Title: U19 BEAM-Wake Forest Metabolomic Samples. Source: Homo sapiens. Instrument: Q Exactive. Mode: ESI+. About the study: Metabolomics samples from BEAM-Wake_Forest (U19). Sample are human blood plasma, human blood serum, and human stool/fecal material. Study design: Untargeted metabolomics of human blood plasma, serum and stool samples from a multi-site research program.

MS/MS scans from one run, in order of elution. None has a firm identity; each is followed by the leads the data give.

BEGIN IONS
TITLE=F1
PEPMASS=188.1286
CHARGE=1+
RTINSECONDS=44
56.0500 7 C3H6N+ loss of C6H12O3
67.0546 7 C5H7+ loss of C4H11NO3
72.0811 8 C4H10N+ loss of C5H8O3
81.0701 12 C6H9+ loss of C3H9NO3
86.0965 67 C5H12N+ loss of C4H6O3
88.0394 100 C3H6NO2+ loss of C6H12O
93.0699 6 C7H9+ loss of C2H9NO3
95.0491 8 C6H7O+ loss of C3H11NO2
100.0394 10 C4H6NO2+ loss of C5H12O
107.0856 8 C8H11+ loss of CH7NO3
109.0650 9 C7H9O+ loss of C2H9NO2
109.1014 11 C8H13+ loss of CH5NO3
111.0806 16 C7H11O+ loss of C2H7NO2
125.0600 7 C7H9O2+ loss of C2H9NO
125.0963 6 C8H13O+ loss of CH5NO2
128.1073 25 C7H14NO+ loss of C2H4O2
132.1022 32 C6H14NO2+ loss of C3H4O
142.0324 36
142.0866 8 C7H12NO2+ loss of C2H6O
142.1229 48 C8H16NO+ loss of CH2O2
143.1182 25
145.1338 30
153.0546 8
153.0911 17 C9H13O2+ loss of H2O + NH3
162.0552 7
170.0562 21
170.1177 8 C9H16NO2+ loss of H2O
188.1286 9 C9H18NO3+ precursor
END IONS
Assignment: Likely formula C9H17NO3 ([M+H]+, ion C9H18NO3+). Confidence 0.82.

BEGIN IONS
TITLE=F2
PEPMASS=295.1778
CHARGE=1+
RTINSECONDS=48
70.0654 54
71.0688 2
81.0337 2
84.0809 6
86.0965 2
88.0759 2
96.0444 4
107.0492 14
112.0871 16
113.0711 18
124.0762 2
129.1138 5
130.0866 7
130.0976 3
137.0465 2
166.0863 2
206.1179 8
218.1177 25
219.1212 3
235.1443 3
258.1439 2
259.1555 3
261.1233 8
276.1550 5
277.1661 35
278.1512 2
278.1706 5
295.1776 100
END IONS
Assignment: Small ions: 130.0976 C5H12N3O+, 130.0866 C6H12NO2+, 129.1138 C5H13N4+, 113.0711 C5H9N2O+, 112.0871 C5H10N3+, 107.0492 C7H7O+, 96.0444 C5H6NO+, 84.0809 C5H10N+, 70.0654 C4H8N+. Commonly read as 70.0654 (proline immonium), though other structures fit. Formula: undetermined. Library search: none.

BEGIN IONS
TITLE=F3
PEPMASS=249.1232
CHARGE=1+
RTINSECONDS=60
70.0655 4 C4H8N+ loss of C9H9NO3
71.0496 3
81.0700 4 C6H9+ loss of C7H8N2O3
85.0649 5 C5H9O+ loss of C8H8N2O2
88.0758 4 C4H10NO+ loss of C9H7NO2
97.0648 5 C6H9O+ loss of C7H8N2O2
99.0442 2
107.0856 4
109.0649 5 C7H9O+ loss of C6H8N2O2
111.0806 5 C7H11O+ loss of C6H6N2O2
132.0446 4 C8H6NO+ loss of C5H11NO2
132.0811 9 C9H10N+ loss of C4H7NO3
137.0462 5
141.0913 2
149.0962 3
155.0703 3
155.1066 4
160.0758 100 C10H10NO+ loss of C3H7NO2
161.0791 11
167.1071 7 C10H15O2+ loss of C3H2N2O
169.0861 2
179.1070 2
197.0811 3
197.1177 8
203.1185 80 C12H15N2O+ loss of CH2O2
204.1218 9
215.1278 6
249.1234 61 C13H17N2O3+ precursor
END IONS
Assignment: [M+H]+ of C13H16N2O3; best candidate, uncertain: CC(NCCc1c[nH]c2ccc(O)cc12)C(=O)O. Confidence 0.58.
Possible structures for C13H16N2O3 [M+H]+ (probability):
CC(NCCc1c[nH]c2ccc(O)cc12)C(=O)O (0.58)
CC(O)C(=O)NCCc1c[nH]c2ccc(O)cc12 (in silico) (0.05)
other (0.37)

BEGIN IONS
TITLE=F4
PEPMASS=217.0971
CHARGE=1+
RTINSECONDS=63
72.0811 11
83.0493 5 C5H7O+ loss of C7H6N2O
87.0442 8 C4H7O2+ loss of C8H6N2
93.0700 10 C7H9+ loss of C5H4N2O2
95.0492 32 C6H7O+ loss of C6H6N2O
95.0855 6
97.0648 7 C6H9O+ loss of C6H4N2O
99.0441 11 C5H7O2+ loss of C7H6N2
107.0855 6 C8H11+ loss of C4H2N2O2
109.0648 6 C7H9O+ loss of C5H4N2O
111.0806 23
123.0806 6 C8H11O+ loss of C4H2N2O
130.0655 14 C9H8N+ loss of C3H5NO2
135.0806 7 C9H11O+ loss of C3H2N2O
137.0601 5 C8H9O2+ loss of C4H4N2
137.0962 6
139.0757 5 C8H11O2+ loss of C4H2N2
146.0603 16 C9H8NO+ loss of C3H5NO
153.0911 13
155.0705 7
155.1067 7
157.0761 5 C10H9N2+ loss of C2H4O2
158.0601 100 C10H8NO+ loss of C2H5NO
159.0634 11
165.0912 13
175.0868 9 C10H11N2O+ loss of C2H2O
181.0861 7
183.1020 38
END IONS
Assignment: Likely formula C12H12N2O2 ([M+H]+, ion C12H13N2O2+). Confidence 0.86.

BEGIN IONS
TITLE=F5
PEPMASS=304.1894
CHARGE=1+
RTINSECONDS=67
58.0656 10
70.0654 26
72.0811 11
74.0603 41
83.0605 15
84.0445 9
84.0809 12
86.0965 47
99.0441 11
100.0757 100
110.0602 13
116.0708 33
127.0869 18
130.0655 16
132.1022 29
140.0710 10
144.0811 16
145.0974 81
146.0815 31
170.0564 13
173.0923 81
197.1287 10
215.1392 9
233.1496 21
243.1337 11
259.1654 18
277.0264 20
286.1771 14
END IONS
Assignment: Small ions: 146.0815 C6H12NO3+, 144.0811 C10H10N+, 140.0710 C7H10NO2+, 132.1022 C6H14NO2+, 130.0655 C9H8N+, 127.0869 C6H11N2O+, 116.0708 C5H10NO2+, 110.0602 C6H8NO+, 100.0757 C5H10NO+, 99.0441 C5H7O2+, 86.0965 C5H12N+, 84.0809 C5H10N+, 84.0445 C4H6NO+, 83.0605 C4H7N2+, 74.0603 C3H8NO+, 72.0811 C4H10N+, 70.0654 C4H8N+, 58.0656 C3H8N+. Commonly read as 130.0655 (indole methylene), 86.0965 (leucine or isoleucine immonium), 70.0654 (proline immonium), though other structures fit. Formula: undetermined. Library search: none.

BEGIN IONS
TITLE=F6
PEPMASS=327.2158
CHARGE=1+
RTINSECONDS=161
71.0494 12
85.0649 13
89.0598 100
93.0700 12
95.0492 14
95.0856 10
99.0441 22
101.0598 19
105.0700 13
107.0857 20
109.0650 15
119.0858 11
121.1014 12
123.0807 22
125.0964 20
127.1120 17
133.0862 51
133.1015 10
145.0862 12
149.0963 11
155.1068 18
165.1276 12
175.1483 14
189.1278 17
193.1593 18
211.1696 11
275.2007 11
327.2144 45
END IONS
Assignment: Small ions: 165.1276 C11H17O+, 155.1068 C9H15O2+, 149.0963 C10H13O+, 145.0862 C7H13O3+, 133.1015 C10H13+, 133.0862 C6H13O3+, 127.1120 C8H15O+, 125.0964 C8H13O+, 123.0807 C8H11O+, 121.1014 C9H13+, 119.0858 C9H11+, 109.0650 C7H9O+, 107.0857 C8H11+, 105.0700 C8H9+, 101.0598 C5H9O2+, 99.0441 C5H7O2+, 95.0856 C7H11+, 95.0492 C6H7O+, 93.0700 C7H9+, 89.0598 C4H9O2+, 85.0649 C5H9O+, 71.0494 C4H7O+. Commonly read as 133.0862 (polyethylene glycol unit), 89.0598 (polyethylene glycol unit), though other structures fit. Candidate ion formulas, none certain: C18H31O5+ (score 0.42, explains 95%). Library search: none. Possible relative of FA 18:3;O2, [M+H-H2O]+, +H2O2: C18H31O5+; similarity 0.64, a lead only.

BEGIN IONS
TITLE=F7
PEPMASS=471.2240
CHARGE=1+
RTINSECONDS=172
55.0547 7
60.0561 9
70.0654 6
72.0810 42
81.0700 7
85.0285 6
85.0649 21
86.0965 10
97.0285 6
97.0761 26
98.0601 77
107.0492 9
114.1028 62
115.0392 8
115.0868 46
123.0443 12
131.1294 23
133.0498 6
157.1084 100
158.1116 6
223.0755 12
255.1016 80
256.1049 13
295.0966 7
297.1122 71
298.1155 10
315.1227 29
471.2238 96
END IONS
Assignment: Small ions: 157.1084 C6H13N4O+, 133.0498 C5H9O4+, 131.1294 C5H15N4+, 123.0443 C7H7O2+, 115.0868 C5H11N2O+, 115.0392 C5H7O3+, 114.1028 C5H12N3+, 107.0492 C7H7O+, 98.0601 C5H8NO+, 97.0761 C5H9N2+, 97.0285 C5H5O2+, 86.0965 C5H12N+, 85.0649 C5H9O+, 85.0285 C4H5O2+, 81.0700 C6H9+, 72.0810 C4H10N+, 70.0654 C4H8N+, 55.0547 C4H7+. Candidate ion formulas, none certain: C24H31N4O6+ (score 0.36, explains 97%). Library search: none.

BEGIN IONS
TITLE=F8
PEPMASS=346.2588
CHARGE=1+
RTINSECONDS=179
71.0494 15 C4H7O+
83.0493 14 C5H7O+
93.0700 18 C7H9+
95.0492 15 C6H7O+
95.0856 20 C7H11+
97.0649 14 C6H9O+
99.0441 69 C5H7O2+
107.0857 21 C8H11+
109.0650 19 C7H9O+
109.1014 15 C8H13+
111.0806 15 C7H11O+
123.0807 22 C8H11O+
125.0964 19 C8H13O+
127.0756 26 C7H11O2+
133.1016 16 C10H13+
141.0914 15 C8H13O2+
147.0443 16 C9H7O2+ loss of C9H29NO3
147.1171 14 C11H15+ loss of C7H21NO5
151.1119 14 C10H15O+ loss of C8H21NO4
153.0912 37 C9H13O2+ loss of C9H23NO3
183.1019 19 C10H15O3+ loss of C8H21NO2
193.1229 28
209.1178 13
211.1332 100
212.1366 14
229.1436 23 C12H21O4+ loss of C6H15NO
293.1748 23
311.1853 17
END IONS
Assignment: Likely formula C18H32O5 ([M+NH4]+, ion C18H36NO5+). Confidence 0.76.

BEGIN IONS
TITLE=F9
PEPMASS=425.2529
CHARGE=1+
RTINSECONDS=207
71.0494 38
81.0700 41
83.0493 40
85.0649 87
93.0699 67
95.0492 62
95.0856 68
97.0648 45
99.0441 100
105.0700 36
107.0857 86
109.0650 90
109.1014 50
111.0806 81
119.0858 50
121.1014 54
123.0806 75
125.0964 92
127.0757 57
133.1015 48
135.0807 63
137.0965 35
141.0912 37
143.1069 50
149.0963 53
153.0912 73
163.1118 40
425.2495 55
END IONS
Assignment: Candidate ion formulas, none certain: C23H37O7+ (score 0.78, explains 100%). If C23H37O7+: main product ions: 163.1118 C11H15O+, 153.0912 C9H13O2+, 149.0963 C10H13O+, 143.1069 C8H15O2+, 141.0912 C8H13O2+, 137.0965 C9H13O+, 135.0807 C9H11O+, 133.1015 C10H13+, 127.0757 C7H11O2+, 125.0964 C8H13O+, 123.0806 C8H11O+, 121.1014 C9H13+, 119.0858 C9H11+, 111.0806 C7H11O+, 109.1014 C8H13+, 109.0650 C7H9O+, 107.0857 C8H11+, 105.0700 C8H9+, 99.0441 C5H7O2+, 97.0648 C6H9O+, 95.0856 C7H11+, 95.0492 C6H7O+, 93.0699 C7H9+, 85.0649 C5H9O+, 83.0493 C5H7O+, 81.0700 C6H9+, 71.0494 C4H7O+. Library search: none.

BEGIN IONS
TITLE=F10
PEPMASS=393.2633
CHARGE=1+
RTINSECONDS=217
59.0496 43 C3H7O+
81.0699 39 C6H9+
83.0493 44 C5H7O+
85.0649 53 C5H9O+
93.0699 61 C7H9+
95.0492 41 C6H7O+
95.0856 58 C7H11+
99.0442 74 C5H7O2+
107.0856 85 C8H11+
109.0650 51 C7H9O+
109.1014 48 C8H13+
119.0858 44 C9H11+
121.1014 52 C9H13+
123.0806 59 C8H11O+
125.0964 100 C8H13O+
127.0756 63 C7H11O2+
127.1121 54 C8H15O+
133.1016 53 C10H13+
135.0807 42 C9H11O+
137.0964 51 C9H13O+
145.1015 38 C11H13+
147.1170 40 C11H15+
149.0964 53 C10H13O+
151.1120 48 C10H15O+
153.0911 45 C9H13O2+
155.1068 63 C9H15O2+
163.1116 46 C11H15O+
165.0912 42 C10H13O2+
END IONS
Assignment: Ion formula probably C23H37O5+. Another ion of the same compound would help confirm this. Confidence 0.79.

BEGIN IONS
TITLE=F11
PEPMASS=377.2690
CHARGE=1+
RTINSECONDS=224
72.0811 29
81.0700 34 C6H9+
85.0649 31 C5H9O+
93.0699 54 C7H9+
95.0856 44 C7H11+
99.0441 34 C5H7O2+
107.0856 61 C8H11+
109.0649 31 C7H9O+
109.1014 40 C8H13+
111.0806 26 C7H11O+
119.0858 31 C9H11+
121.1014 42 C9H13+
123.0807 41 C8H11O+
125.0964 100 C8H13O+
127.0756 34 C7H11O2+
127.1121 25 C8H15O+
133.1014 32 C10H13+
135.0807 25 C9H11O+
135.1170 23 C10H15+
137.0601 58 C8H9O2+
137.0965 25 C9H13O+
145.1014 24 C11H13+
147.1172 30 C11H15+
149.0963 42 C10H13O+
153.0911 31 C9H13O2+
155.1068 35 C9H15O2+
159.1169 25 C12H15+
359.2723 29
END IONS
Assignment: Ion formula probably C23H37O4+. Confidence 0.81.

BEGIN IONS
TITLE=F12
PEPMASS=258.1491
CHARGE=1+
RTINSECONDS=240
69.0701 6 C5H9+ loss of C11H11NO2
71.0858 5 C5H11+ loss of C11H9NO2
79.0544 5 C6H7+ loss of C10H13NO2
81.0701 10 C6H9+ loss of C10H11NO2
93.0699 6 C7H9+ loss of C9H11NO2
95.0856 13 C7H11+ loss of C9H9NO2
99.0440 5 C5H7O2+ loss of C11H13N
99.0805 7 C6H11O+ loss of C10H9NO
107.0491 7 C7H7O+ loss of C9H13NO
107.0857 6 C8H11+ loss of C8H9NO2
109.1012 5 C8H13+ loss of C8H7NO2
111.0808 6 C7H11O+ loss of C9H9NO
112.0758 8 C6H10NO+ loss of C10H10O
119.0857 6 C9H11+ loss of C7H9NO2
123.0806 8 C8H11O+ loss of C8H9NO
123.1170 5 C9H15+ loss of C7H5NO2
137.0965 5 C9H13O+ loss of C7H7NO
138.0917 13 C8H12NO+ loss of C8H8O
141.0912 7 C8H13O2+ loss of C8H7N
145.0651 5 C10H9O+ loss of C6H11NO
152.1071 5 C9H14NO+ loss of C7H6O
167.0858 15 C13H11+ loss of C3H9NO2
168.0890 37
173.0600 100 C11H9O2+ loss of C5H11N
174.0634 13
223.1327 5
243.1593 6
258.1489 76 C16H20NO2+ precursor
END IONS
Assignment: Ion formula probably C16H20NO2+. Confidence 0.57.

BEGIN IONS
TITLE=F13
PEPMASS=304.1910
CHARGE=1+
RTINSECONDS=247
69.0702 24 C5H9+
81.0700 46 C6H9+
83.0856 29 C6H11+
86.0965 28 C5H12N+
90.9766 42
93.0699 34 C7H9+
95.0855 48 C7H11+
97.0648 25 C6H9O+
99.0441 43 C5H7O2+
99.0804 48 C6H11O+
107.0856 28 C8H11+ loss of C10H15NO3
109.1014 26 C8H13+ loss of C10H13NO3
111.0805 28 C7H11O+ loss of C11H15NO2
112.0758 31 C6H10NO+ loss of C12H16O2
113.0598 32 C6H9O2+ loss of C12H17NO
119.0858 24 C9H11+ loss of C9H15NO3
123.0443 28 C7H7O2+ loss of C11H19NO
125.0962 34 C8H13O+ loss of C10H13NO2
127.0756 34 C7H11O2+ loss of C11H15NO
134.0968 24 C9H12N+ loss of C9H14O3
139.0757 27 C8H11O2+ loss of C10H15NO
141.0549 26 C7H9O3+ loss of C11H17N
175.0966 40
180.1020 100 C10H14NO2+ loss of C8H12O
181.1055 27
251.1643 26 C15H23O3+ loss of C3H3N
269.1751 32
304.1908 97 C18H26NO3+ precursor
END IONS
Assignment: Ion formula probably C18H26NO3+. Confidence 0.60.

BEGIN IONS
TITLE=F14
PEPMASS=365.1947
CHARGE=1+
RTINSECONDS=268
67.0545 8 C5H7+
69.0702 19 C5H9+
71.0858 13 C5H11+
81.0702 11 C6H9+
83.0857 10 C6H11+
89.0598 11 C4H9O2+
93.0699 16 C7H9+
95.0492 10 C6H7O+
95.0857 16 C7H11+
97.1013 8 C7H13+
99.0805 12 C6H11O+
107.0856 10 C8H11+
109.1014 11 C8H13+
111.1171 13 C8H15+
123.0806 9 C8H11O+
125.0966 11 C8H13O+
125.1328 8 C9H17+
133.1013 9 C10H13+
135.0807 12 C9H11O+
145.1016 8 C11H13+
149.0599 8 C9H9O2+
151.0967 14 C6H15O4+
153.0912 9 C9H13O2+
155.1069 8 C9H15O2+
174.1282 9
196.1340 10
347.1833 18 C18H28NaO5+ loss of H2O
365.1937 100 C18H30NaO6+ precursor
END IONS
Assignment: Likely formula C18H30O6 ([M+Na]+, ion C18H30NaO6+). Another ion of the same compound would help confirm this. Confidence 0.87.

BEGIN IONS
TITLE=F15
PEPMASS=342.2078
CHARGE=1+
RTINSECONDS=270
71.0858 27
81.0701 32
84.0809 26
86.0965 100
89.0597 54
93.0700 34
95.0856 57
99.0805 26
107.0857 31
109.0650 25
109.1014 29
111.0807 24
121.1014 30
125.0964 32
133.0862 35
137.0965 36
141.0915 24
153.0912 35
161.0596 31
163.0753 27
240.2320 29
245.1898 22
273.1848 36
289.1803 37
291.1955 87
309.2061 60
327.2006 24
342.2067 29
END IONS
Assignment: Small ions: 153.0912 C9H13O2+, 141.0915 C8H13O2+, 137.0965 C9H13O+, 133.0862 C6H13O3+, 125.0964 C8H13O+, 121.1014 C9H13+, 111.0807 C7H11O+, 109.1014 C8H13+, 109.0650 C7H9O+, 107.0857 C8H11+, 99.0805 C6H11O+, 95.0856 C7H11+, 93.0700 C7H9+, 89.0597 C4H9O2+, 86.0965 C5H12N+, 84.0809 C5H10N+, 81.0701 C6H9+, 71.0858 C5H11+. Commonly read as 133.0862 (polyethylene glycol unit), 89.0597 (polyethylene glycol unit), 86.0965 (leucine or isoleucine immonium), though other structures fit. Formula: undetermined. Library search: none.

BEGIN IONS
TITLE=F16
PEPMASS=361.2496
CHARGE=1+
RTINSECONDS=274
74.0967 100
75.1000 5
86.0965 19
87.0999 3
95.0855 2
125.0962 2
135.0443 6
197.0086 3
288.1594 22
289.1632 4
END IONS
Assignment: Small ions: 86.0965 C5H12N+, 74.0967 C4H12N+. Commonly read as 86.0965 (leucine or isoleucine immonium), though other structures fit. Candidate ion formulas, none certain: C21H33N2O3+ (score 0.47, explains 74%). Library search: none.

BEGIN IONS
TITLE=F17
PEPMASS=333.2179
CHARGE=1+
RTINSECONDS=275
67.0545 5 C5H7+
71.0858 4
81.0700 3
86.0965 11 C5H12N+
95.0856 4 C7H11+
99.0805 4
109.1014 15 C8H13+
112.0758 3
119.0858 2
121.1014 2
135.0443 11 C8H7O2+ loss of C11H22N2O
137.0963 2
155.1068 23 C9H15O2+ loss of C10H14N2O
173.1175 29 C9H17O3+ loss of C10H12N2
201.1127 2
251.2004 2
279.1956 3
288.1595 100 C17H22NO3+ loss of C2H7N
289.1629 20
297.2060 3
315.2167 4
END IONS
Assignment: Ion formula probably C19H29N2O3+. A better scan would help confirm this. Confidence 0.71.

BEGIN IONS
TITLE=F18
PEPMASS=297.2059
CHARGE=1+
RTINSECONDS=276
55.0547 15 C4H7+
57.0704 20 C4H9+
67.0546 59 C5H7+
69.0702 39 C5H9+
71.0495 17 C4H7O+
71.0859 15 C5H11+
79.0544 16 C6H7+
81.0701 92 C6H9+
83.0857 29 C6H11+
85.0648 14 C5H9O+
87.0442 28 C4H7O2+
93.0699 30 C7H9+
95.0855 100 C7H11+
97.1013 33 C7H13+
99.0805 14 C6H11O+ loss of C11H18O3
107.0856 26 C8H11+ loss of C9H18O4
109.1013 52 C8H13+ loss of C9H16O4
111.0807 16 C7H11O+ loss of C10H18O3
121.1014 36 C9H13+ loss of C8H16O4
123.1171 25 C9H15+ loss of C8H14O4
125.0964 26 C8H13O+ loss of C9H16O3
133.1015 14 C10H13+ loss of C7H16O4
135.1171 30 C10H15+ loss of C7H14O4
147.1171 16 C11H15+ loss of C6H14O4
149.1326 18 C11H17+ loss of C6H12O4
161.1326 19 C12H17+ loss of C5H12O4
261.2219 19
279.2323 47
END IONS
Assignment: The ion is C17H29O4+. A better scan would help confirm this. Confidence 0.94.

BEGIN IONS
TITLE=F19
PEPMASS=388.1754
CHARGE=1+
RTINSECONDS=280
59.0496 6 C3H7O+
89.0598 3
93.0700 5 C7H9+
121.0650 4
135.0443 100 C8H7O2+
136.0478 8
145.0650 3
149.0599 8 C9H9O2+
151.0755 11 C9H11O2+
163.0390 2
175.0392 7 C10H7O3+
177.0912 15 C11H13O2+
189.0914 2
199.0758 3
293.1172 6 C19H17O3+ loss of C2H9NO3
303.1016 19 C20H15O3+ loss of CH11NO3
304.1052 5
321.1122 8 C20H17O4+ loss of CH9NO2
322.1153 2
335.1278 6 C21H19O4+ loss of 2 H2O + NH3
353.1384 15 C21H21O5+ loss of H2O + NH3
354.1417 4
371.1489 11 C21H23O6+ loss of NH3
372.1523 3
END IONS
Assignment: [M+NH4]+ of C21H22O6; best candidate, uncertain: Kusunokinin, COc1ccc(CC2COC(=O)C2Cc2ccc3c(c2)OCO3)cc1OC. Confidence 0.52.
Possible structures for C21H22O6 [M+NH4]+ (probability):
Kusunokinin, COc1ccc(CC2COC(=O)C2Cc2ccc3c(c2)OCO3)cc1OC (0.52)
other (0.48)
